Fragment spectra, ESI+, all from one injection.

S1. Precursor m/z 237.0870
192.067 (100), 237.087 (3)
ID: Likely formula C11H12N2O4 ([M+H]+, ion C11H13N2O4+). A better scan would help confirm this. Confidence 0.75. Energy setting: 30.

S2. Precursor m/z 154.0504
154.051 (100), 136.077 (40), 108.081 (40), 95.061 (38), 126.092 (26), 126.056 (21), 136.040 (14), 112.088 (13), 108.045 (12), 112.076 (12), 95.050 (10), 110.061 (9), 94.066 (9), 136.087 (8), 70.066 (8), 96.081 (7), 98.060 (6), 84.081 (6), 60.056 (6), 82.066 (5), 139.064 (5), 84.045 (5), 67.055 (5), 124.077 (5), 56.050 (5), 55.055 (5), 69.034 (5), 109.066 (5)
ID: Assigned ions: 136.040 C7H6NO2+, 126.056 C6H8NO2+, 108.045 C6H6NO+, 95.050 C6H7O+. Likely formula C7H7NO3 ([M+H]+, ion C7H8NO3+). Energy setting: 40.

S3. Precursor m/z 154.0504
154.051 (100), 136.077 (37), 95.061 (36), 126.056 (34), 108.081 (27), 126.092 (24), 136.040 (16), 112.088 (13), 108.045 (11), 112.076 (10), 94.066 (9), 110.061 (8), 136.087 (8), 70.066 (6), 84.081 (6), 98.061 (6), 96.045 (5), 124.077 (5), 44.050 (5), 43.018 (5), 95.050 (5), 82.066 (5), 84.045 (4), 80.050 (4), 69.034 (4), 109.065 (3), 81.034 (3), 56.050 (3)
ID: Fragment formulas: 136.040 C7H6NO2+, 126.056 C6H8NO2+. Likely formula C7H7NO3 ([M+H]+, ion C7H8NO3+). Energy setting: 40.

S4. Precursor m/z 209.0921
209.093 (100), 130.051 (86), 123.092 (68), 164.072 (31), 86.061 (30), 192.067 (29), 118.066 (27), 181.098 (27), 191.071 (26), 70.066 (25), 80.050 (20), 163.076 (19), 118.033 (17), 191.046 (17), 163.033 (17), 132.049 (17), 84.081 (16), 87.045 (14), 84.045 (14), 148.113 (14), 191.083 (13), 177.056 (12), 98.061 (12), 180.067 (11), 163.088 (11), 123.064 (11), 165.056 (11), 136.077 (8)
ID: Main product ions: 192.067 C10H10NO3+, 164.072 C9H10NO2+, 130.051 C5H8NO3+, 123.092 C7H11N2+, 118.066 C8H8N+, 86.061 C4H8NO+. Likely formula C10H12N2O3 ([M+H]+, ion C10H13N2O3+). Confidence 0.72. Energy setting: 30.

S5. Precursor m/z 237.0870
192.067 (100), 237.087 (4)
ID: Likely formula C11H12N2O4 ([M+H]+, ion C11H13N2O4+). A better scan would help confirm this. Confidence 0.75. Energy setting: 30.

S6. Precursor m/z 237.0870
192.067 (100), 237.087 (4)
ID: Likely formula C11H12N2O4 ([M+H]+, ion C11H13N2O4+). A better scan would help confirm this. Confidence 0.77. Energy setting: 30.

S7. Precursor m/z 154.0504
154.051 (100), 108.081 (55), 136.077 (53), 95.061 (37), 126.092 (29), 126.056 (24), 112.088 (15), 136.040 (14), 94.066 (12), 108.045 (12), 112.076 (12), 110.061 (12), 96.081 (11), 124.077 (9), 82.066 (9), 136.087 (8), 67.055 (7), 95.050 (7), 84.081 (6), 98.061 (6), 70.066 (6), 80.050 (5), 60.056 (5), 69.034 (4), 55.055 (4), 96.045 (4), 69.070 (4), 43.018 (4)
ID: Fragments: 136.040 C7H6NO2+, 126.056 C6H8NO2+, 110.061 C6H8NO+, 108.045 C6H6NO+, 82.066 C5H8N+, 67.055 C5H7+. Likely formula C7H7NO3 ([M+H]+, ion C7H8NO3+). Energy setting: 40.

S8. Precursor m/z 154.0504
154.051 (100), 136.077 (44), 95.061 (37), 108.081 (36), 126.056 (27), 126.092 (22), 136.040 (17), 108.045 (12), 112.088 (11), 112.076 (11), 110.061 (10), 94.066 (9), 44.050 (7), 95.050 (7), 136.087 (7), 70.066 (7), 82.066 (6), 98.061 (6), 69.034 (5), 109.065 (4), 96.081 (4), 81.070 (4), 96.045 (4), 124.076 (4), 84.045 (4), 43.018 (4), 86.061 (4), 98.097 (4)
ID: Main product ions: 136.040 C7H6NO2+, 126.056 C6H8NO2+, 108.045 C6H6NO+. Likely formula C7H7NO3 ([M+H]+, ion C7H8NO3+). Energy setting: 40.

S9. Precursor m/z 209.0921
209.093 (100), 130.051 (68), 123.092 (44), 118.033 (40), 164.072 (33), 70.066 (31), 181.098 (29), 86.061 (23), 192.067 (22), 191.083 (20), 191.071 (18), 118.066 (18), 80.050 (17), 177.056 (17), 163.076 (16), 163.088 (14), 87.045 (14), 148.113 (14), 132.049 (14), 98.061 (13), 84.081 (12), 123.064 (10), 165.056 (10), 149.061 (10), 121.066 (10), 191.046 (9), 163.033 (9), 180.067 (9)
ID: Fragment formulas: 181.098 C9H13N2O2+, 164.072 C9H10NO2+, 130.051 C5H8NO3+, 123.092 C7H11N2+, 86.061 C4H8NO+, 70.066 C4H8N+. Likely formula C10H12N2O3 ([M+H]+, ion C10H13N2O3+). Confidence 0.72. Energy setting: 30.

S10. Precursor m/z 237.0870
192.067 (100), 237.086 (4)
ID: Likely formula C11H12N2O4 ([M+H]+, ion C11H13N2O4+). A better scan would help confirm this. Confidence 0.74. Energy setting: 30.

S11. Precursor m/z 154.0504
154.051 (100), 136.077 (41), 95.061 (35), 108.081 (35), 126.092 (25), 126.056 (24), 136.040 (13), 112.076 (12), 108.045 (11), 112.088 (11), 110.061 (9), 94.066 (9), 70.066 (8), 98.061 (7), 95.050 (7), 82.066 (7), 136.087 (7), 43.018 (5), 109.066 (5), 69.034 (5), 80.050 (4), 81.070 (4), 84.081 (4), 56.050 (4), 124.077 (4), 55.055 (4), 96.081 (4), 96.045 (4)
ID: Fragment formulas: 136.040 C7H6NO2+, 126.056 C6H8NO2+, 108.045 C6H6NO+. Likely formula C7H7NO3 ([M+H]+, ion C7H8NO3+). Energy setting: 40.

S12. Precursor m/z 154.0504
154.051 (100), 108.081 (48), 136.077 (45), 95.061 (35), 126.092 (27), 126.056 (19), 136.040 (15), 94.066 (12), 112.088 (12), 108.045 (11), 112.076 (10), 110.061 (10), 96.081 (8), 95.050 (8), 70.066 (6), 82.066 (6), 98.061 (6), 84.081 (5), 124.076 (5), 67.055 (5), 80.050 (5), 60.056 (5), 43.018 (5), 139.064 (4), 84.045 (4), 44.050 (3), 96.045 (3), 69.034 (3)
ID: Assigned ions: 136.040 C7H6NO2+, 126.056 C6H8NO2+, 110.061 C6H8NO+, 108.045 C6H6NO+, 95.050 C6H7O+, 70.066 C4H8N+. Likely formula C7H7NO3 ([M+H]+, ion C7H8NO3+). Energy setting: 40.

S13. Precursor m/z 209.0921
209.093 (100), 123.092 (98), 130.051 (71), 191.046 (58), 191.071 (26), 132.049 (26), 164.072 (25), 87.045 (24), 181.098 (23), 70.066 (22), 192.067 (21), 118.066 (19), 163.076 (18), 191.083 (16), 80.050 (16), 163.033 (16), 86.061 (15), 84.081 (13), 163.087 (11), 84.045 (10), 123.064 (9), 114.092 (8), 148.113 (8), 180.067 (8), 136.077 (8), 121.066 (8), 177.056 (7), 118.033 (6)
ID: Fragment formulas: 164.072 C9H10NO2+, 130.051 C5H8NO3+, 123.092 C7H11N2+, 87.045 C4H7O2+. Likely formula C10H12N2O3 ([M+H]+, ion C10H13N2O3+). Confidence 0.72. Energy setting: 30.

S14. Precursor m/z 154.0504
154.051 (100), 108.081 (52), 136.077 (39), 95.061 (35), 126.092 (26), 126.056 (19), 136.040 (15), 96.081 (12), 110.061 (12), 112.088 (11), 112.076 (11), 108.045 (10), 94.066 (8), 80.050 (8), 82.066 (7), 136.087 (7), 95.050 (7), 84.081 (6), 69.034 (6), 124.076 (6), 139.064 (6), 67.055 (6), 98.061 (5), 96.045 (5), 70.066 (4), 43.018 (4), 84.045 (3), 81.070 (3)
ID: Main product ions: 136.040 C7H6NO2+, 126.056 C6H8NO2+, 110.061 C6H8NO+, 108.045 C6H6NO+. Likely formula C7H7NO3 ([M+H]+, ion C7H8NO3+). Energy setting: 40.

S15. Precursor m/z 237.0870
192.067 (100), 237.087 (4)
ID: Ion formula probably C11H13N2O4+. A better scan would help confirm this. Confidence 0.79. Energy setting: 30.

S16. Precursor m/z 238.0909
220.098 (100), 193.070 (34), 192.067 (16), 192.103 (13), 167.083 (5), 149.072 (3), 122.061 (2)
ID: Mass differences fit CH3NO to 193.070. Energy setting: 30.

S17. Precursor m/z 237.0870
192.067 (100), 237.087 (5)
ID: Ion formula probably C11H13N2O4+. A better scan would help confirm this. Confidence 0.78. Energy setting: 30.

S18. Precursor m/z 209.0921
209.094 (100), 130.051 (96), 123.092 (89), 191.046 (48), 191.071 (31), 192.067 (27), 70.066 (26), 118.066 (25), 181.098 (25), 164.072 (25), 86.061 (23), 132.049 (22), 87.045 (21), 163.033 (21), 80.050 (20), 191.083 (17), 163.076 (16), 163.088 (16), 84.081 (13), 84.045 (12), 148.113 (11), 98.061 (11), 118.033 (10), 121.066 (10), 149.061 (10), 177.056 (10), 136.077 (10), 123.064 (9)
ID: Fragment formulas: 192.067 C10H10NO3+, 181.098 C9H13N2O2+, 130.051 C5H8NO3+, 123.092 C7H11N2+, 118.066 C8H8N+, 70.066 C4H8N+. Likely formula C10H12N2O3 ([M+H]+, ion C10H13N2O3+). Confidence 0.72. Energy setting: 30.

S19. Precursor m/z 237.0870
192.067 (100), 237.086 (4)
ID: Likely formula C11H12N2O4 ([M+H]+, ion C11H13N2O4+). A better scan would help confirm this. Confidence 0.78. Energy setting: 30.

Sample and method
Mass spectrometer: Thermo Orbitrap Exploris 480
Clinical group: healthy control
Extract: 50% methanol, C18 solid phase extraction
Material: feces
Sample metadata: sample source: Fecal sample; condition: Control; chromatography: Reversed phase; CORTECS UPLC T3 (50 x 2.1mm, 1.6um)
Dataset: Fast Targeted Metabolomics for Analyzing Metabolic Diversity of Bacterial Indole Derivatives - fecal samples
